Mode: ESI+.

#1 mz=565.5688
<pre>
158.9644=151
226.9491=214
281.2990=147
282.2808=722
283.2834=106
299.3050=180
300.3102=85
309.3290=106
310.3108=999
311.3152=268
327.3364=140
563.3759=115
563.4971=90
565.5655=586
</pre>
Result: Ion formula C36H73N2O2+; adduct and structure open. This scan alone may not settle the call. It comes off at 9.0 min.

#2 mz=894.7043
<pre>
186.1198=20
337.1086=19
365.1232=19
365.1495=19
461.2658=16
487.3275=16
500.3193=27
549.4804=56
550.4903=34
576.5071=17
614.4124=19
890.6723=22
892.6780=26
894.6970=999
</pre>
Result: Best ion formula, uncertain: C50H97NNaO10+. Another ion of the same compound would help confirm this. It comes off at 9.2 min.

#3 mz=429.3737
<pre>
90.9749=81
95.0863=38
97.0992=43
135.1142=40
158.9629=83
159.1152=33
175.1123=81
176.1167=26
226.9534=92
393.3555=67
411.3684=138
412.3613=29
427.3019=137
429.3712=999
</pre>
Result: Ion formula C29H49O2+; adduct and structure open. This scan alone may not settle the call. It comes off at 8.5 min.

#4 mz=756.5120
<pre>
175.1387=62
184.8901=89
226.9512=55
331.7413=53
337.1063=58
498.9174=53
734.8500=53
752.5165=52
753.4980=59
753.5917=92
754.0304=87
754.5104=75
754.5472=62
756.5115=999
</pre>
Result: Best ion formula, uncertain: C41H75NO9P+. This scan alone may not settle the call. It comes off at 8.5 min.

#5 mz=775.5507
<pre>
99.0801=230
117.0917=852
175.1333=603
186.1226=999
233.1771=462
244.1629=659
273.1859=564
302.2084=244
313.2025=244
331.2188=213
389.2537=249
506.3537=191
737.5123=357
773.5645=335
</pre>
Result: Fragments with one fitting formula: 117.0917 C6H13O2+. It comes off at 8.5 min.

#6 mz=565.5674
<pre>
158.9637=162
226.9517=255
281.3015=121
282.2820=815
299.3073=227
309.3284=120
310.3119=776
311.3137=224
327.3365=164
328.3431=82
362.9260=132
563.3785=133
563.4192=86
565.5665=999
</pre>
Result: Ion C36H73N2O2+, likely [M+H]+ of C36H72N2O2; structure open. It comes off at 9.0 min.

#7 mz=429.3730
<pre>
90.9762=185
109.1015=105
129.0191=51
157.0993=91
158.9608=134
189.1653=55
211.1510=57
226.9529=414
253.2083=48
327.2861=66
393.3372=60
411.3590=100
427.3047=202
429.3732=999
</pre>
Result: Best ion formula, uncertain: C29H49O2+. It comes off at 8.5 min.

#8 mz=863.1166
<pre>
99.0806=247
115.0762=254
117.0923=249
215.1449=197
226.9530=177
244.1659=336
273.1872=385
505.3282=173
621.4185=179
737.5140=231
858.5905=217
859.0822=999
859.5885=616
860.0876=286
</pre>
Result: Fragments with one fitting formula: 99.0806 C6H11O+. It comes off at 9.1 min.

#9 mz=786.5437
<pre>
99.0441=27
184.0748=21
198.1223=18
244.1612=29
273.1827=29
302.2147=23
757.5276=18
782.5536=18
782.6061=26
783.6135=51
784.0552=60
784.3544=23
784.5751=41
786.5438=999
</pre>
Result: Best ion formula, uncertain: C46H77NO7P+. It comes off at 8.5 min.

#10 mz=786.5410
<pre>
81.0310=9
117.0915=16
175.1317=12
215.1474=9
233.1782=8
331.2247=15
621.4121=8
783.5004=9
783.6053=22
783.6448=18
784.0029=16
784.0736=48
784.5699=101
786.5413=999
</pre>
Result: Best ion formula, uncertain: C46H77NO7P+. This scan alone may not settle the call. It comes off at 8.5 min.

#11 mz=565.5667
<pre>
81.0311=118
186.1259=116
226.9514=250
281.2950=107 (C18H37N2+)
282.2803=842 (C18H36NO+)
299.3055=137 (C18H39N2O+)
309.3293=114
310.3110=807 (C20H40NO+)
311.3130=228
327.3371=182 (C20H43N2O+)
362.9260=117
409.2703=104
563.3773=148
565.5696=999 (precursor)
</pre>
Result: Likely N-[2-(hexadecanoylamino)ethyl]octadecanamide, CCCCCCCCCCCCCCCCCC(=O)NCCNC(=O)CCCCCCCCCCCCCCC or a close isomer (C36H72N2O2, [M+H]+). Likely class: Fatty Acyls. This scan alone may not settle the call. Estimated probability 0.71. It comes off at 9.0 min.
Possible structures for C36H72N2O2 [M+H]+ (probability): N-[2-(hexadecanoylamino)ethyl]octadecanamide, CCCCCCCCCCCCCCCCCC(=O)NCCNC(=O)CCCCCCCCCCCCCCC 0.71; other 0.29

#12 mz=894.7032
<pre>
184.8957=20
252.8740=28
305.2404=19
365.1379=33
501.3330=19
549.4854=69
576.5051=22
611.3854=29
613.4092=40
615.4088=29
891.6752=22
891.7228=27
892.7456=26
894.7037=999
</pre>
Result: Best ion formula, uncertain: C50H97NNaO10+. Another ion of the same compound would help confirm this. It comes off at 9.2 min.

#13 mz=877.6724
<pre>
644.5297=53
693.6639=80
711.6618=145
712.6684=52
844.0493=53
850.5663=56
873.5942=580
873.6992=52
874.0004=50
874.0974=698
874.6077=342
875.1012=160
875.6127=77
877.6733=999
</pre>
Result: Ion formula C50H94NaO10+; adduct and structure open. Another ion of the same compound would help confirm this. Some main peaks are unassigned, so the spectrum may be mixed. It comes off at 9.3 min.

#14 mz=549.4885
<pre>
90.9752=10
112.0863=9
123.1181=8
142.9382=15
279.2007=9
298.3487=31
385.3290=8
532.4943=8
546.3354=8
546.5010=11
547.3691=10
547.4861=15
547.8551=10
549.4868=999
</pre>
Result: Fragments with one fitting formula: 112.0863 C5H10N3+. It comes off at 9.2 min.

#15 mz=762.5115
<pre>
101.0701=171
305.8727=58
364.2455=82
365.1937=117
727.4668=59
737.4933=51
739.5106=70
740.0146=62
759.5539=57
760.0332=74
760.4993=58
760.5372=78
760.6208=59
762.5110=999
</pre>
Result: Fragments with one fitting formula: 101.0701 C4H9N2O+. It comes off at 9.3 min.

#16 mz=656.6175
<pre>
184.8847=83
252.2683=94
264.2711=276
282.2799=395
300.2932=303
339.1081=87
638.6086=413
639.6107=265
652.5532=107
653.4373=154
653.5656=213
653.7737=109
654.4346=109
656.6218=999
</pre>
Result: Ion formula C40H82NO5+; adduct and structure open. This scan alone may not settle the call. It comes off at 9.0 min.

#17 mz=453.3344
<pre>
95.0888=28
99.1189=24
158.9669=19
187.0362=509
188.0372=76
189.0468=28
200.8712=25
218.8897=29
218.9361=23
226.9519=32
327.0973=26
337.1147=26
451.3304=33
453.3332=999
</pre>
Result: Best ion formula, uncertain: C30H45O3+. This scan alone may not settle the call. It comes off at 9.2 min.

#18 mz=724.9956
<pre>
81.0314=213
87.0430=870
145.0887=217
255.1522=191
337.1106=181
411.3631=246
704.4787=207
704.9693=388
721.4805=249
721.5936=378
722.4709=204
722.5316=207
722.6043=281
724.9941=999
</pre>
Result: Fragments with one fitting formula: 87.0430 C4H7O2+. It comes off at 8.6 min.

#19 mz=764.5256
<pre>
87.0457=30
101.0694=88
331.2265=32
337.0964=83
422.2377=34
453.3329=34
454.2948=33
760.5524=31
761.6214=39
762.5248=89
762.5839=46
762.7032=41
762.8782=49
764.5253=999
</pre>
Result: Best ion formula, uncertain: C43H75NO8P+. This scan alone may not settle the call. It comes off at 9.2 min.

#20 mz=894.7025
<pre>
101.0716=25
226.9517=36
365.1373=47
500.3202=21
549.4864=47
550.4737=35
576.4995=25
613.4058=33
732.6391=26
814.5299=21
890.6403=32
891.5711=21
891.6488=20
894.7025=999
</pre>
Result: Best ion formula, uncertain: C50H97NNaO10+. Another ion of the same compound would help confirm this. It comes off at 9.2 min.

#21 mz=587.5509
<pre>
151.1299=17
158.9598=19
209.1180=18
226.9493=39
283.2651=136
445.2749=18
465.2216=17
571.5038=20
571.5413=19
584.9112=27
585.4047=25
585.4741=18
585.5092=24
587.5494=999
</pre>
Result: Best ion formula, uncertain: C36H72N2NaO2+. Another ion of the same compound would help confirm this. It comes off at 8.9 min.

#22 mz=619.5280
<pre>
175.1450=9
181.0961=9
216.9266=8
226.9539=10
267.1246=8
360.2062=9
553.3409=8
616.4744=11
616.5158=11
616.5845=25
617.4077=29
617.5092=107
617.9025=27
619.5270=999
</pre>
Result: Best ion formula, uncertain: C39H71O5+. This scan alone may not settle the call. It comes off at 9.2 min.

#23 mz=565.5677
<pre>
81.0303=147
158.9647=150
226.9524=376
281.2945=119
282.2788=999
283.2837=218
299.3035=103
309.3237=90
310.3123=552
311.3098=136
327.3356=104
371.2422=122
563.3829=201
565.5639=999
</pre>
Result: Best ion formula, uncertain: C36H73N2O2+. This scan alone may not settle the call. It comes off at 8.9 min.

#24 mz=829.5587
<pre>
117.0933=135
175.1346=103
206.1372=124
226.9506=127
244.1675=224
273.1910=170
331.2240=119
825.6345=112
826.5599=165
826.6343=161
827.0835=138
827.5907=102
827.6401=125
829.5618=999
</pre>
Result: Unknown. It comes off at 9.0 min.

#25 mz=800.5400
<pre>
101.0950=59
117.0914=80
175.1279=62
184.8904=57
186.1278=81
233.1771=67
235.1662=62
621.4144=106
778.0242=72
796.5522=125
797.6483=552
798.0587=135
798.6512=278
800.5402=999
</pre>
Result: Best ion formula, uncertain: C43H79NO10P+. This scan alone may not settle the call. It comes off at 8.8 min.

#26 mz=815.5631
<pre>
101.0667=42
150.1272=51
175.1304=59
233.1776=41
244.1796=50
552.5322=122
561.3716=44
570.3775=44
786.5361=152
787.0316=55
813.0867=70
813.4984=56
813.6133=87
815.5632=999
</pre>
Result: Fragments with one fitting formula: 150.1272 C10H16N+. It comes off at 8.6 min.

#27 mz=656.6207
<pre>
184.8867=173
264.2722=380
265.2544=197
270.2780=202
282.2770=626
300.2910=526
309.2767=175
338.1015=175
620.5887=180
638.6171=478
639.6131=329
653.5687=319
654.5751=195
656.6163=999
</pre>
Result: Best ion formula, uncertain: C40H82NO5+. It comes off at 8.9 min.

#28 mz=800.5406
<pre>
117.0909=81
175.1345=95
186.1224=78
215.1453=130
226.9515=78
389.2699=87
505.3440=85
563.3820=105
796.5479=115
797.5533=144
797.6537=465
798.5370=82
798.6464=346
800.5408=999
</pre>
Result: Best ion formula, uncertain: C43H79NO10P+. This scan alone may not settle the call. It comes off at 8.8 min.

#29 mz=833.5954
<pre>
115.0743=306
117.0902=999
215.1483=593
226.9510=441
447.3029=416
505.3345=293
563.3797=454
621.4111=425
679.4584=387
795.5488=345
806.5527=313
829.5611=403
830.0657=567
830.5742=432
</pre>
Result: Not annotated. It comes off at 8.9 min.

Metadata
Species: Homo sapiens
MS platform: maXis
Study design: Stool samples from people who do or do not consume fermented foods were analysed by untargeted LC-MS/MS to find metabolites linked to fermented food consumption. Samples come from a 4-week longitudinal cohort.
Sample: material: feces
Title: Danone fermentation study
Tags: fecal, fermentation, fermented foods
Accession: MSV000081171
